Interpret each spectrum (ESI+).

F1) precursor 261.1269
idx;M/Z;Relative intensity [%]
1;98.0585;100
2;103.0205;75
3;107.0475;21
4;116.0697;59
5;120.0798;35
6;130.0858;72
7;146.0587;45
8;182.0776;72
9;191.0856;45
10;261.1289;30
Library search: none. Formula: undetermined. Low-mass fragments fit 116.0697 C5H10NO2+. tR 1.9 min.

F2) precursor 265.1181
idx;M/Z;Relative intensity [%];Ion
1;98.0587;73;C5H8NO+
2;103.0203;100;C4H7OS+
3;116.0695;70;C5H10NO2+
4;118.0864;17;C5H12NO2+
5;120.0803;13;C8H10N+
6;130.0855;81;C6H12NO2+
7;192.0944;11;
8;202.0899;11;C9H16NO2S+ (loss of CH5NO2)
9;248.0951;15;C10H18NO4S+ (loss of NH3)
10;261.1310;32;
Likely formula C10H20N2O4S ([M+H]+, ion C10H21N2O4S+). A better scan would help confirm this. Estimated probability 0.73. tR 1.6 min.

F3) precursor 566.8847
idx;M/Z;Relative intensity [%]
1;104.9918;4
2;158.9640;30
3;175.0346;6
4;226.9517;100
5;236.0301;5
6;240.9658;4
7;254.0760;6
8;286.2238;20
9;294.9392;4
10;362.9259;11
Likely inorganic or metal-containing ion. A better scan would help confirm this. Estimated probability 0.54. tR 1.6 min.

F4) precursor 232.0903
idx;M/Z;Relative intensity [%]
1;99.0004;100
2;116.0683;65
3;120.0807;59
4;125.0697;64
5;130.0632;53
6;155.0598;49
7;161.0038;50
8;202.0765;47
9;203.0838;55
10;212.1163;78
Best ion formula, uncertain: C11H15NNaO3+. Another ion of the same compound would help confirm this. Much of the strong signal is not assigned to this ion. tR 1.7 min.

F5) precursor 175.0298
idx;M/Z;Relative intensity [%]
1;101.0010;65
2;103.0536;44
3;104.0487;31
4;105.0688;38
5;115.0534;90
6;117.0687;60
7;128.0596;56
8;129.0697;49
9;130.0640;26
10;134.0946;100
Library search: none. Formula: undetermined. tR 1.7 min.

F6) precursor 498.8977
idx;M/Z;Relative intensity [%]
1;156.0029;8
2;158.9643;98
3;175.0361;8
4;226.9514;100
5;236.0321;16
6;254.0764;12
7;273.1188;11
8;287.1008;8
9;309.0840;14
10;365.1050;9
Likely inorganic or metal-containing ion. A better scan would help confirm this. Estimated probability 0.74. tR 1.6 min.

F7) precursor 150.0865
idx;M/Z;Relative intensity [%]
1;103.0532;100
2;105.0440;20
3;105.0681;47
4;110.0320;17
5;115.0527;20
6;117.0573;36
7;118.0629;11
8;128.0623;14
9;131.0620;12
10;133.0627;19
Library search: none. Formula: undetermined. tR 1.7 min.

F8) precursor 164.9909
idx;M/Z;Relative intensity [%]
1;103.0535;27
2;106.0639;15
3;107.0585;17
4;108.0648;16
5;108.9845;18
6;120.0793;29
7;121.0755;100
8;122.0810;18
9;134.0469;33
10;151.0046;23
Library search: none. Formula: undetermined. tR 1.7 min.

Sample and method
Organism or sample type: Photorhabdus or Xenorhabdus
Acquired on: impact
Study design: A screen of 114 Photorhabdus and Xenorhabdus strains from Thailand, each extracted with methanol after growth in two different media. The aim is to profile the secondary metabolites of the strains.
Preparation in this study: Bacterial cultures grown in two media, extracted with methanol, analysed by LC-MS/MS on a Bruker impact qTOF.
Sample: material: bacterial culture extract; method: Bruker impact qTOF LC-MS/MS; extract: methanol
Dataset: PhotoXeno Thai screen
